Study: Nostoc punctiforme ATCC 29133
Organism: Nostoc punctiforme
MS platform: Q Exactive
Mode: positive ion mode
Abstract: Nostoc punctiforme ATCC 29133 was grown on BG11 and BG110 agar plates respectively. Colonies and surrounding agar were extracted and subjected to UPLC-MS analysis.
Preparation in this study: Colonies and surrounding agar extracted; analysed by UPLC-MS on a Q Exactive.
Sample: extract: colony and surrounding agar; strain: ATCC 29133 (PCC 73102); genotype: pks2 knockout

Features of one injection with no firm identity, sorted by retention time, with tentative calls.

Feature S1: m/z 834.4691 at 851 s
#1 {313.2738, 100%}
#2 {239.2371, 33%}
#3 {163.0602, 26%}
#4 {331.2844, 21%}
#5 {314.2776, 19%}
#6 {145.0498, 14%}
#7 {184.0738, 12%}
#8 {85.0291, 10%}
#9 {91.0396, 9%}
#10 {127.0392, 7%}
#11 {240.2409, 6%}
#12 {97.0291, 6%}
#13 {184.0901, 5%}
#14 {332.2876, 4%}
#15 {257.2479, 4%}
C37H72NO19+; most likely C37H68O19 as [M+NH4]+. No structure assigned. This scan alone may not settle the call. (p = 0.75).
Annotated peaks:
  331.2844 = C19H39O4+
  313.2738 = C19H37O3+
  257.2479 = C16H33O2+
  239.2371 = C16H31O+
  184.0738 = C9H12O4+•
  163.0602 = C6H11O5+
  145.0498 = C6H9O4+
  127.0392 = C6H7O3+
  97.0291 = C5H5O2+
  91.0396 = C3H7O3+
  85.0291 = C4H5O2+

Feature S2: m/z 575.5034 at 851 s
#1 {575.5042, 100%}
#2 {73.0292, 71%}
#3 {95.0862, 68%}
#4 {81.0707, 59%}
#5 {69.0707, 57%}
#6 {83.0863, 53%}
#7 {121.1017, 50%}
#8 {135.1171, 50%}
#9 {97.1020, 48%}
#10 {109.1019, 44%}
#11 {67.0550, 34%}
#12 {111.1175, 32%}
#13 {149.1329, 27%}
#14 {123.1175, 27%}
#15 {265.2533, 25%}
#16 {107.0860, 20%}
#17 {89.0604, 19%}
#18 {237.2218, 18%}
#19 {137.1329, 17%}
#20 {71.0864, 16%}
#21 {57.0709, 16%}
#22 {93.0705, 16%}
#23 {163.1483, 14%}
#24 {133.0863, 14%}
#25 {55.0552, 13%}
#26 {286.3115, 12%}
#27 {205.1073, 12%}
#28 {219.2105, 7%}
Ion formula probably C37H67O4+. (p = 0.78).
Annotated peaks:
  575.5042 = C37H67O4+ precursor
  265.2533 = C18H33O+
  237.2218 = C16H29O+
  219.2105 = C16H27+
  163.1483 = C12H19+
  149.1329 = C11H17+
  137.1329 = C10H17+
  135.1171 = C10H15+
  123.1175 = C9H15+
  121.1017 = C9H13+
  111.1175 = C8H15+
  109.1019 = C8H13+
  107.0860 = C8H11+
  97.1020 = C7H13+
  95.0862 = C7H11+
  93.0705 = C7H9+
  83.0863 = C6H11+
  81.0707 = C6H9+
  73.0292 = C3H5O2+
  71.0864 = C5H11+
  69.0707 = C5H9+
  67.0550 = C5H7+
  57.0709 = C4H9+
  55.0552 = C4H7+

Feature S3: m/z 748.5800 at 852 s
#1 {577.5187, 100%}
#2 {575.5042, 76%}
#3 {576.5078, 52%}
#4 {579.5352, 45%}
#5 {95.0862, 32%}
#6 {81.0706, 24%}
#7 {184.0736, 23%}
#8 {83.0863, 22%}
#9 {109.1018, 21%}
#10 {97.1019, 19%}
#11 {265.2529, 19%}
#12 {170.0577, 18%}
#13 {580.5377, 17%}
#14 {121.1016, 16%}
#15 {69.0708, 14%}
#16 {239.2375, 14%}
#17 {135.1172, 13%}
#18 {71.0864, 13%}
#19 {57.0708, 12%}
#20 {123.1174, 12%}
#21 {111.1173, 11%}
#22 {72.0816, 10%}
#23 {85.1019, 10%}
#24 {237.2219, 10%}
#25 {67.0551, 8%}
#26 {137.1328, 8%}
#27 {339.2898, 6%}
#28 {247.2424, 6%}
Low-mass fragments fit 137.1328 C10H17+, 135.1172 C10H15+, 123.1174 C9H15+, 121.1016 C9H13+, 111.1173 C8H15+, 109.1018 C8H13+, 97.1019 C7H13+, 95.0862 C7H11+, 85.1019 C6H13+, 83.0863 C6H11+, 81.0706 C6H9+, 72.0816 C4H10N+, 71.0864 C5H11+, 69.0708 C5H9+, 67.0551 C5H7+, 57.0708 C4H9+.

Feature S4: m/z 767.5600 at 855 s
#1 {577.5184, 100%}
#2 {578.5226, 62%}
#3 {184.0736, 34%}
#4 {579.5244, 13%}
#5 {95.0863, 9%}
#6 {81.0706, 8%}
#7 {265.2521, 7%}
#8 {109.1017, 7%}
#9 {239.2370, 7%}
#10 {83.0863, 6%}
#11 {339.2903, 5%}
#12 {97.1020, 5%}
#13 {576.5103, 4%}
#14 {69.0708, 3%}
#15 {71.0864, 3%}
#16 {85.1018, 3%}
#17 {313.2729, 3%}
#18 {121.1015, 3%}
Low-mass fragments fit 109.1017 C8H13+, 95.0863 C7H11+, 83.0863 C6H11+, 81.0706 C6H9+.

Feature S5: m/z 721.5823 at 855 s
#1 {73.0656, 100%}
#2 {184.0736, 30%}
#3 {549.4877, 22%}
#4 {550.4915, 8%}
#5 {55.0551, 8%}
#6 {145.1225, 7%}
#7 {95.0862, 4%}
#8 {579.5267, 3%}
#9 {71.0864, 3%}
Low-mass fragments fit 73.0656 C4H9O+, 55.0551 C4H7+.

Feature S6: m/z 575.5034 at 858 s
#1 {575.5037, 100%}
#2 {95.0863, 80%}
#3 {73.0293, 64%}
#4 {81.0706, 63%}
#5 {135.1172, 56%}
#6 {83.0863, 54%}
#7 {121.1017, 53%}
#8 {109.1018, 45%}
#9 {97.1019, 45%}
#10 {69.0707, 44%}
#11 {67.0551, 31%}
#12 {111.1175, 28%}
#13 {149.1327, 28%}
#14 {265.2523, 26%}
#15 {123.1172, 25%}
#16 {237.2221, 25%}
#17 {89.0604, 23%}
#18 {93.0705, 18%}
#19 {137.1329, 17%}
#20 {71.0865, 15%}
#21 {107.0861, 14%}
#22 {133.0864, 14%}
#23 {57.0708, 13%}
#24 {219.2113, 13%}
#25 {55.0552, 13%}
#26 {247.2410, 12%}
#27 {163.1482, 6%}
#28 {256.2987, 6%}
Ion formula probably C37H67O4+. (p = 0.78).
Annotated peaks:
  575.5037 = C37H67O4+ precursor
  265.2523 = C18H33O+
  237.2221 = C16H29O+
  219.2113 = C16H27+
  163.1482 = C12H19+
  149.1327 = C11H17+
  137.1329 = C10H17+
  135.1172 = C10H15+
  123.1172 = C9H15+
  121.1017 = C9H13+
  111.1175 = C8H15+
  109.1018 = C8H13+
  107.0861 = C8H11+
  97.1019 = C7H13+
  95.0863 = C7H11+
  93.0705 = C7H9+
  83.0863 = C6H11+
  81.0706 = C6H9+
  73.0293 = C3H5O2+
  71.0865 = C5H11+
  69.0707 = C5H9+
  67.0551 = C5H7+
  57.0708 = C4H9+
  55.0552 = C4H7+

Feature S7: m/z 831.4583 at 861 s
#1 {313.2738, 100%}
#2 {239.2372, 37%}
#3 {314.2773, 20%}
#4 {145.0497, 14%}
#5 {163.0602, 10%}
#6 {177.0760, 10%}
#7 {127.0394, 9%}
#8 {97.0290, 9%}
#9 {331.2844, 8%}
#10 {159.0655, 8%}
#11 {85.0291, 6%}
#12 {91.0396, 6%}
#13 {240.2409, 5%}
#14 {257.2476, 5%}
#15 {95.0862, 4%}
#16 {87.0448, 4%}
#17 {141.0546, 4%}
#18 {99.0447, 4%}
Low-mass fragments fit 91.0396 C3H7O3+, 85.0291 C4H5O2+.

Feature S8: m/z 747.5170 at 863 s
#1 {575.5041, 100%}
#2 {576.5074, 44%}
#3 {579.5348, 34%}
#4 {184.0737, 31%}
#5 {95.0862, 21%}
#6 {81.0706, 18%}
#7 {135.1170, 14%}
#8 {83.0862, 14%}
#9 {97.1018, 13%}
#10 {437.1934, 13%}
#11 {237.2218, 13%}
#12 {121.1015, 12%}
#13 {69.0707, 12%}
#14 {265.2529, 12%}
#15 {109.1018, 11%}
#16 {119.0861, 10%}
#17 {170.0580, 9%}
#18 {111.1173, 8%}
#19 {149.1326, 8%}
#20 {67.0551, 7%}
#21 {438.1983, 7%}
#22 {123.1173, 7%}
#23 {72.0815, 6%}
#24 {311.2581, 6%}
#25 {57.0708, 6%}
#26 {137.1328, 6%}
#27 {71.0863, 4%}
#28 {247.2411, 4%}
Low-mass fragments fit 149.1326 C11H17+, 137.1328 C10H17+, 135.1170 C10H15+, 123.1173 C9H15+, 121.1015 C9H13+, 119.0861 C9H11+, 111.1173 C8H15+, 109.1018 C8H13+, 97.1018 C7H13+, 95.0862 C7H11+, 83.0862 C6H11+, 81.0706 C6H9+, 72.0815 C4H10N+, 69.0707 C5H9+, 67.0551 C5H7+, 57.0708 C4H9+. Formula candidates: C40H76O10P+, score 0.39.
